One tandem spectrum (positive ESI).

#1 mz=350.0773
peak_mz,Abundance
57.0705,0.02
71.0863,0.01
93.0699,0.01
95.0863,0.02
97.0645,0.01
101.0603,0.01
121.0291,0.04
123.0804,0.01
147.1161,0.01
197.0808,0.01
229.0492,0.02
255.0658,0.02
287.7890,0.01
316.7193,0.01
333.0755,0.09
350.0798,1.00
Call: Low-mass fragments fit 101.0603 C5H9O2+, 95.0863 C7H11+, 93.0699 C7H9+, 71.0863 C5H11+, 57.0705 C4H9+. tR 14.6 min. CE 30.

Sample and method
Source: Homo sapiens
MS platform: Agilent 6545 QTOF
Sample metadata: strain: MDA-MB-231; material: breast cancer cells; extract: 80% methanol; genotype: KDM2B knockdown (shKDM2B); chromatography: Reversed phase; Agilent InfityLab Poroshell 120 SB-C18 (100 x 2.1mm, 2.7um)
Study: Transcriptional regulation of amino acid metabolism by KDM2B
